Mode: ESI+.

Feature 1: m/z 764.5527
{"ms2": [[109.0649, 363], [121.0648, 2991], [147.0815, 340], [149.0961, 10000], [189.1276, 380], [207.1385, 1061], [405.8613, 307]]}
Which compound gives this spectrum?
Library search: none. No confident formula. By mass alone: 149.0961 C10H13O+, 121.0648 C8H9O+. RT 7.2 min.

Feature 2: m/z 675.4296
{"ms2": [[133.0859, 364], [150.0520, 475, "C6H9NNaO2+"], [222.1108, 399], [236.1251, 452, "C11H19NNaO3+"], [277.1519, 434, "C13H22N2NaO3+"], [283.2645, 469], [349.2121, 351, "C19H29N2O4+"], [377.2033, 1556], [449.2619, 795], [476.2722, 1310, "C23H39N3NaO6+ (C11H21NO2 lost)"], [490.2884, 910, "C24H41N3NaO6+ (C10H19NO2 lost)"], [589.3608, 422], [603.3732, 714], [675.4298, 10000, "C34H60N4NaO8+ precursor"]]}
What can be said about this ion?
Ion formula probably C34H60N4NaO8+. RT 7.1 min.

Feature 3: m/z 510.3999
{"ms2": [[85.1012, 1765, "C6H13+"], [87.0441, 10000, "C4H7O2+"], [89.0597, 3821, "C4H9O2+"], [103.0389, 6138, "C4H7O3+"], [103.0755, 1415, "C5H11O2+"], [131.0703, 859, "C6H11O3+"], [133.0861, 2020, "C6H13O3+"], [133.1010, 440, "C10H13+"], [147.1023, 876, "C7H15O3+"], [251.9911, 446], [493.3765, 532], [499.4780, 392]]}
Best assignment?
[M+NH4]+ of C26H52O8; a weak lead is CCCCCCCCCCCCOCCOCCOCCOCCOCCOCCOC(C)=O or something close to it. RT 7.2 min.
Ranked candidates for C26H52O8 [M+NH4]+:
- CCCCCCCCCCCCOCCOCCOCCOCCOCCOCCOC(C)=O 54%
- something else 46%

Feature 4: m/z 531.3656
{"ms2": [[95.0855, 762, "C7H11+"], [100.8514, 412], [233.1143, 4250, "C12H18NaO3+"], [321.2406, 2477, "C18H34NaO3+"], [425.0446, 549], [529.5165, 543], [531.3670, 10000, "C30H52NaO6+ precursor"]]}
What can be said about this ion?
Composition C30H52NaO6+; not identified further. A better scan would help confirm this. RT 7.1 min.

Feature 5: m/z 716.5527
{"ms2": [[83.0856, 435, "C6H11+"], [85.1012, 1724, "C6H13+"], [87.0442, 898, "C4H7O2+"], [89.0597, 10000, "C4H9O2+"], [97.1010, 388], [117.0910, 656, "C6H13O2+"], [133.0858, 3088, "C6H13O3+"], [177.1122, 843, "C8H17O4+"], [285.2784, 296], [329.3063, 207], [699.5314, 257], [716.5515, 239, "C36H78NO12+ precursor"]]}
Annotation?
[M+NH4]+ of C36H74O12; a weak lead is CCCCCCCCCCCCCCOCCOCCOCCOCCOCCOCCOCCOCCOCCOCCOCCO or something close to it. Class: Organooxygen compounds. RT 7.1 min.
Ranked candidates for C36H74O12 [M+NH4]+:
- CCCCCCCCCCCCCCOCCOCCOCCOCCOCCOCCOCCOCCOCCOCCOCCO 69%
- something else 31%

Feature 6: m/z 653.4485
{"ms2": [[86.0965, 3145, "C5H12N+"], [100.1120, 10000, "C6H14N+"], [146.1166, 547, "C7H16NO2+"], [200.1640, 350], [228.1596, 1644, "C12H22NO3+"], [285.2168, 1157, "C15H29N2O3+"], [299.2333, 754, "C16H31N2O3+"], [313.2478, 2153, "C17H33N2O3+"], [327.2280, 710, "C17H31N2O4+"], [341.2435, 1869, "C18H33N2O4+"], [454.3280, 417, "C24H44N3O5+ (C10H17NO3 lost)"], [472.3374, 465, "C24H46N3O6+ (C10H15NO2 lost)"], [625.4536, 4534, "C33H61N4O7+ (CO lost)"], [653.4468, 2355, "C34H61N4O8+ precursor"]]}
What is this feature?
[M+H]+ of C34H60N4O8; a weak lead is Sporidesmolide II, CCC(C)C1N=C(O)C(C(C)C)OC(=O)C(CC(C)C)N(C)C(=O)C(C(C)C)N=C(O)C(C(C)C)OC(=O)C(CC(C)C)N=C1O or something close to it. Class: Peptidomimetics. RT 7.1 min.
Ranked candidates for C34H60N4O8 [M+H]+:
- Sporidesmolide II, CCC(C)C1N=C(O)C(C(C)C)OC(=O)C(CC(C)C)N(C)C(=O)C(C(C)C)N=C(O)C(C(C)C)OC(=O)C(CC(C)C)N=C1O 61%
- CC(C)CC1NC(=O)C(C(C)C)NC(=O)C(C(C)C)OC(=O)C(CC(C)C)N(C)C(=O)C(C(C)C)NC(=O)C(CC(C)C)OC1=O 8%
- something else 31%

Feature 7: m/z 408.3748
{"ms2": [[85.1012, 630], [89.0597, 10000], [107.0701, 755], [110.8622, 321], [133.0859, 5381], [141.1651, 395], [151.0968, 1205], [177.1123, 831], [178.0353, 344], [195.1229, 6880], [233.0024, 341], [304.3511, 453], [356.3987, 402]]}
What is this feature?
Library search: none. No confident formula. By mass alone: 133.0859 C6H13O3+, 107.0701 C4H11O3+, 89.0597 C4H9O2+, 85.1012 C6H13+. Possible markers: 133.0859 (polyethylene glycol unit), 89.0597 (polyethylene glycol unit). RT 7.2 min.

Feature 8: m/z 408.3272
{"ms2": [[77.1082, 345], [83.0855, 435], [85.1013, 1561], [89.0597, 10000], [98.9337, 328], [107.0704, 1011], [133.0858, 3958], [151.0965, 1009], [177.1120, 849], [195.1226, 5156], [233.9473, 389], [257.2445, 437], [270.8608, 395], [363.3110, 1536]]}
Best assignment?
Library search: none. No confident formula. By mass alone: 151.0965 C6H15O4+, 133.0858 C6H13O3+, 107.0704 C4H11O3+, 89.0597 C4H9O2+, 85.1013 C6H13+. Possible markers: 133.0858 (polyethylene glycol unit), 89.0597 (polyethylene glycol unit). RT 7.2 min.

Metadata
Species named by the depositors: Homo sapiens
Instrument: Q Exactive
Material: surface swab
Extract: ethanol
Setting: house
Study: Homechem LCMS data
Accession: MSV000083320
